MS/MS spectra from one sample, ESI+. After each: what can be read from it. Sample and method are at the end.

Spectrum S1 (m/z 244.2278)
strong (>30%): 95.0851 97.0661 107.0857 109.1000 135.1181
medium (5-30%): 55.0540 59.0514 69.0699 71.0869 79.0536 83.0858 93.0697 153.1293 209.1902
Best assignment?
C14H30NO2+; most likely C14H26O2 as [M+NH4]+. No structure assigned. (p = 0.78). RT 14.7 min.
Fragment ions: 55.0540 C4H7+ loss of C10H23NO2 | 69.0699 C5H9+ loss of C9H21NO2 | 79.0536 C6H7+ loss of C8H23NO2 | 83.0858 C6H11+ loss of C8H19NO2 | 93.0697 C7H9+ loss of C7H21NO2 | 95.0851 C7H11+ loss of C7H19NO2 | 107.0857 C8H11+ loss of C6H19NO2 | 209.1902 C14H25O+ loss of H2O + NH3

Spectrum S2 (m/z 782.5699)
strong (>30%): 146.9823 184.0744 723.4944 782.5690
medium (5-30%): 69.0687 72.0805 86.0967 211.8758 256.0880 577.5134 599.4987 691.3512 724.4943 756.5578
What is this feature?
Tentative composition C42H82NNaO8P+. Class: Glycerophospholipids. (p = 0.75). RT 14.7 min.
Fragment ions: 72.0805 C4H10N+ | 86.0967 C5H12N+ | 146.9823 C2H5NaO4P+ | 723.4944 C39H73NaO8P+ loss of C3H9N | 724.4943 C38H72NNaO8P+ loss of C4H10 | 782.5690 C42H82NNaO8P+ precursor

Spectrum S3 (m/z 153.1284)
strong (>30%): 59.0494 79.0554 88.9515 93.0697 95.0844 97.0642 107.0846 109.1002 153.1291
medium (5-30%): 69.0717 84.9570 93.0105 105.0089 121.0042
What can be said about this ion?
The ion is C10H17O+. RT 14.7 min.

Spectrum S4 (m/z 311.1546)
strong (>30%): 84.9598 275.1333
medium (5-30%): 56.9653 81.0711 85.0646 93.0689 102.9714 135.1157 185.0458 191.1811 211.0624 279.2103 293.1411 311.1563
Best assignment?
Losses from the precursor: 2 H2O to 275.1333. RT 14.7 min.

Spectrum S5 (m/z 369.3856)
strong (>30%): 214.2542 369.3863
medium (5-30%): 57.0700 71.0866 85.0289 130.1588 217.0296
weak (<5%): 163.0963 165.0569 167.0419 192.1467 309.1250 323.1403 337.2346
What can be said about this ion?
Tentative composition C23H49N2O+. (p = 0.86). RT 14.7 min.
Candidates for C23H48N2O [M+H]+, with the chance of each: Stearamidopropyl dimethylamine, CCCCCCCCCCCCCCCCCC(=O)NCCCN(C)C, p=0.07 | 1-octyl-3-tetradecylurea, CCCCCCCCCCCCCCNC(=O)NCCCCCCCC, p=0.05 | 1,1-diheptyl-3-octylurea, CCCCCCCCNC(=O)N(CCCCCCC)CCCCCCC, p=0.05 | not listed, p=0.83
Fragment ions: 57.0700 C4H9+ | 71.0866 C5H11+ | 130.1588 C8H20N+ | 214.2542 C14H32N+ loss of C9H17NO | 369.3863 C23H49N2O+ precursor

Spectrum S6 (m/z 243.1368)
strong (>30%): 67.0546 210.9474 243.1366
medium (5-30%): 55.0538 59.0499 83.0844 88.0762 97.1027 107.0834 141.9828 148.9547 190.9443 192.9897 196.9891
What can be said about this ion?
The ion is C14H20NaO2+. Another ion of the same compound would help confirm this. RT 14.8 min.

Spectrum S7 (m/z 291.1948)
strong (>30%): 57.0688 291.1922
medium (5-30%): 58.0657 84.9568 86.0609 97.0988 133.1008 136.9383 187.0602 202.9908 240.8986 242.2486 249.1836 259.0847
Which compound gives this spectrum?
Losses from the precursor: C2H2O to 249.1836. RT 14.8 min.

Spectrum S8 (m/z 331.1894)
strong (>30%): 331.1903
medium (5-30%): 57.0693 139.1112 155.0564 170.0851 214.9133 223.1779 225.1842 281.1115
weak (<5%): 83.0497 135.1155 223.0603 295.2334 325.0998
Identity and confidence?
Unassigned. RT 14.8 min.

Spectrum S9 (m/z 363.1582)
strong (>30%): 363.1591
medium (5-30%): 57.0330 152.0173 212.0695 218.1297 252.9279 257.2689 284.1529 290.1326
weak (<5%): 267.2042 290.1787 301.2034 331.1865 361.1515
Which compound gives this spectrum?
Tentative composition C21H24NaO4+. Another ion of the same compound would help confirm this. RT 14.8 min.

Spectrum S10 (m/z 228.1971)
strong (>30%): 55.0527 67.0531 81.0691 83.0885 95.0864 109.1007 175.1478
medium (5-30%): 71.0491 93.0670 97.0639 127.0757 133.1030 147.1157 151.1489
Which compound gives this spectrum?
The ion is C13H26NO2+. Class: Fatty Acyls. A better scan would help confirm this. (p = 0.98). RT 14.8 min.
Fragment ions: 71.0491 C4H7O+ loss of C9H19NO | 81.0691 C6H9+ loss of C7H17NO2 | 95.0864 C7H11+ loss of C6H15NO2 | 109.1007 C8H13+ loss of C5H13NO2 | 127.0757 C7H11O2+ loss of C6H15N | 151.1489 C11H19+ loss of C2H7NO2 | 175.1478 C13H19+ loss of 2 H2O + NH3

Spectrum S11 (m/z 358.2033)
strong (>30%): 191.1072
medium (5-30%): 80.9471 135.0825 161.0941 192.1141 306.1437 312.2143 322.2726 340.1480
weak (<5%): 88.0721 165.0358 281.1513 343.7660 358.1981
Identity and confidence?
Tentatively Bisphenol A diglycidyl ether, CC(C)(c1ccc(OCC2CO2)cc1)c1ccc(OCC2CO2)cc1 (C21H24O4, [M+NH4]+). Class: Benzene and substituted derivatives. A better scan would help confirm this. (p = 0.61). RT 14.8 min.
Candidates for C21H24O4 [M+NH4]+, with the chance of each: Bisphenol A diglycidyl ether, CC(C)(c1ccc(OCC2CO2)cc1)c1ccc(OCC2CO2)cc1, p=0.61 | CC(C)(c1ccc(OCC2CO2)cc1)c1ccc(OC2COC2)cc1, p=0.03 | not listed, p=0.36
Fragment ions: 191.1072 C12H15O2+ loss of C9H13NO2 | 358.1981 C21H28NO4+ precursor

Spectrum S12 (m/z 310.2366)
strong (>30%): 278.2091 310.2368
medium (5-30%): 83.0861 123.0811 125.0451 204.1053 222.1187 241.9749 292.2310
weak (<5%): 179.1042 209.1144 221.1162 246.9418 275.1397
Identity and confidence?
Tentative composition C16H33NNaO3+. (p = 0.61). RT 14.8 min.
Fragment ions: 83.0861 C6H11+ | 123.0811 C8H11O+ loss of C8H22NNaO2 | 278.2091 C15H29NNaO2+ loss of CH4O | 310.2368 C16H33NNaO3+ precursor

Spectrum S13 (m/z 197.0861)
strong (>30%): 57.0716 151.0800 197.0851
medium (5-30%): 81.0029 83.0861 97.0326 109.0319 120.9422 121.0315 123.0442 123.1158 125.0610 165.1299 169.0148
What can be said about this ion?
Losses from the precursor: CH2O2 to 151.0800. RT 14.8 min.

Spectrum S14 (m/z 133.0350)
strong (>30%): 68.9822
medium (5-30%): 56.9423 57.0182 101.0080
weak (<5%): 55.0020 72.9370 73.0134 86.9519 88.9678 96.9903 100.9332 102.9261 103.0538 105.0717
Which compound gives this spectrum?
Likely magnesium adduct ion: MgC3H9O4+. (p = 0.74). RT 14.8 min.

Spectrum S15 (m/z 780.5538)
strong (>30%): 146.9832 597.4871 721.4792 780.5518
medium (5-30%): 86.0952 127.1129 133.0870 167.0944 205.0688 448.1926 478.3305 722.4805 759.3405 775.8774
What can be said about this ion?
Likely the lipid PC 34:2 (C42H80NO8P, [M+Na]+). (p = 0.75). RT 14.9 min.
Fragment ions: 127.1129 C8H15O+ | 167.0944 C9H13NO2+• | 721.4792 C39H71NaO8P+ loss of C3H9N | 780.5518 C42H80NNaO8P+ precursor

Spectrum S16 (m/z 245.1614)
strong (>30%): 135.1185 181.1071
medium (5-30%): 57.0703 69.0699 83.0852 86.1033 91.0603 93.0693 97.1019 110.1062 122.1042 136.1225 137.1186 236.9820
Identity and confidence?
Not annotated. RT 14.9 min.

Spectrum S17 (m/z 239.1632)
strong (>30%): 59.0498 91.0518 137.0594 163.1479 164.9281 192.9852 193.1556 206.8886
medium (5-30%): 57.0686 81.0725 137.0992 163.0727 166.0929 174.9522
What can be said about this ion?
No confident match or formula. RT 14.9 min.

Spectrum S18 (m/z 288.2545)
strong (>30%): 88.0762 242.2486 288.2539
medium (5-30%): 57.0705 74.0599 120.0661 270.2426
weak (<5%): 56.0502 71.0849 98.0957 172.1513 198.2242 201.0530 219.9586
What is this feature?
C16H34NO3+; most likely C16H33NO3 as [M+H]+. No structure assigned. Class: Carboxylic acids and derivatives. (p = 0.94). RT 14.9 min.
Candidates for C16H33NO3 [M+H]+, with the chance of each: 2-[dodecyl(2-hydroxyethyl)amino]acetic acid, CCCCCCCCCCCCN(CCO)CC(=O)O, p=0.25 | not listed, p=0.75
Fragment ions: 56.0502 C3H6N+ | 57.0705 C4H9+ | 71.0849 C5H11+ | 74.0599 C3H8NO+ | 88.0762 C4H10NO+ | 120.0661 C4H10NO3+ loss of C12H24 | 242.2486 C15H32NO+ loss of CH2O2 | 270.2426 C16H32NO2+ loss of H2O | 288.2539 C16H34NO3+ precursor

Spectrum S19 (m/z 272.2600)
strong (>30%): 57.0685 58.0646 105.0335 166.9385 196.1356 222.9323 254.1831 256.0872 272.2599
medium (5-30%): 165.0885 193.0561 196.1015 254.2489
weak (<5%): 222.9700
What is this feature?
C16H34NO2+; most likely C16H33NO2 as [M+H]+. No structure assigned. RT 14.9 min.

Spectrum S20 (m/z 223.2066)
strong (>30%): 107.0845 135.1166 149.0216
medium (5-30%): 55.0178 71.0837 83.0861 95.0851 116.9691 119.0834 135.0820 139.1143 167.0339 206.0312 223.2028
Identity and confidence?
Tentatively Cedrol, CC1CCC2C(C)(C)C3CC12CCC3(C)O (C15H26O, [M+H]+). RT 14.9 min.

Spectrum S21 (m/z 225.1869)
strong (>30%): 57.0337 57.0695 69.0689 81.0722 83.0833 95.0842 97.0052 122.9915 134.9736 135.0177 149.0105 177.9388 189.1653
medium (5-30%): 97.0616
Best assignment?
The ion is C14H25O2+. A better scan would help confirm this. Much of the strong signal is not assigned to this ion. RT 14.9 min.

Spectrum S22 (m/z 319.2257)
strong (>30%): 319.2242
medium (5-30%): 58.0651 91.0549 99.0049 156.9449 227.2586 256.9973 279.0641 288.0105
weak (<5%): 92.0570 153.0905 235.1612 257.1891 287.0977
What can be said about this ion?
Unassigned. RT 15.0 min.

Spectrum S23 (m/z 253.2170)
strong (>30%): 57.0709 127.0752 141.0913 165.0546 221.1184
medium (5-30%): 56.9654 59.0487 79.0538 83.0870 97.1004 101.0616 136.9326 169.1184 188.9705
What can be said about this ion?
Tentative composition C16H29O2+. (p = 0.82). RT 15.0 min.
Fragment ions: 57.0709 C4H9+ loss of C12H20O2 | 59.0487 C3H7O+ loss of C13H22O | 79.0538 C6H7+ loss of C10H22O2 | 97.1004 C7H13+ loss of C9H16O2 | 127.0752 C7H11O2+ loss of C9H18 | 141.0913 C8H13O2+ loss of C8H16

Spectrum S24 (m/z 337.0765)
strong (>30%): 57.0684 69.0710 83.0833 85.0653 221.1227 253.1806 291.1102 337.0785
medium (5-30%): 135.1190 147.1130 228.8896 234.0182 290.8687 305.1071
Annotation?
Unassigned. RT 15.1 min.

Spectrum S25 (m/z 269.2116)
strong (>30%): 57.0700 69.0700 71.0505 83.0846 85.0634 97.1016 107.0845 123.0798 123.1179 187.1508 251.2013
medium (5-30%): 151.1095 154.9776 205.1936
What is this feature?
The ion is C16H29O3+. RT 15.1 min.

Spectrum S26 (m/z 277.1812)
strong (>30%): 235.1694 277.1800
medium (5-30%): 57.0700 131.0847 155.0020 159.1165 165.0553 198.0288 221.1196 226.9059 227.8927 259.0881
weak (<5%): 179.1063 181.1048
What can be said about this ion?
C17H25O3+; most likely C17H24O3 as [M+H]+. No structure assigned. (p = 0.77). RT 15.1 min.
Fragment ions: 57.0700 C4H9+ | 159.1165 C12H15+ loss of C5H10O3 | 165.0553 C9H9O3+ loss of C8H16 | 179.1063 C11H15O2+ loss of C6H10O | 235.1694 C15H23O2+ loss of C2H2O | 277.1800 C17H25O3+ precursor

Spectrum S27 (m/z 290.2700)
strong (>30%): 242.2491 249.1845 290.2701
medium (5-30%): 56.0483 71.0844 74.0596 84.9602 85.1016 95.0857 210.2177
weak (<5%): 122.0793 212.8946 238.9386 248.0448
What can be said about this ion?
Tentative composition C16H36NO3+. RT 15.1 min.

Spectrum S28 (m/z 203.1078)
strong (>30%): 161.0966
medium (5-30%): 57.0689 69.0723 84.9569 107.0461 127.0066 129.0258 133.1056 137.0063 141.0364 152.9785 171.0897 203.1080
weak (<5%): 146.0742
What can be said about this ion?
C13H15O2+; most likely C13H14O2 as [M+H]+. No structure assigned. (p = 0.82). RT 15.1 min.
Candidates for C13H14O2 [M+H]+, with the chance of each: octadecanoyl-[ACP], C=C(C)C1Cc2cc(C(C)=O)ccc2O1, p=0.28 | CC(=O)c1ccc2c(c1)C=CC(C)(C)O2, p=0.07 | not listed, p=0.65
Fragment ions: 161.0966 C11H13O+ loss of C2H2O | 203.1080 C13H15O2+ precursor

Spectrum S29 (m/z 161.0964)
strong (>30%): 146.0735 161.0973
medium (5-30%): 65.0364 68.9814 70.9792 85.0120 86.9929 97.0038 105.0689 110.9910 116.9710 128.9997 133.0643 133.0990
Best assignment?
Tentative composition C11H13O+. RT 15.1 min.

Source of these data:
Species: Mus musculus
Mass spectrometer: 6545 Q-TOF LC/MS
Study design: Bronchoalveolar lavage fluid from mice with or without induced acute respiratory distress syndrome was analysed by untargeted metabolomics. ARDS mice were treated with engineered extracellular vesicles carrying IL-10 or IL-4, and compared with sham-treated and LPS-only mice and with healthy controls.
This injection: health: healthy; treatment: untreated control; extract: chloroform-methanol-water (1:3:1); latitude and longitude as deposited: 40.00 N, 83.02 W; material: bronchoalveolar lavage fluid
Data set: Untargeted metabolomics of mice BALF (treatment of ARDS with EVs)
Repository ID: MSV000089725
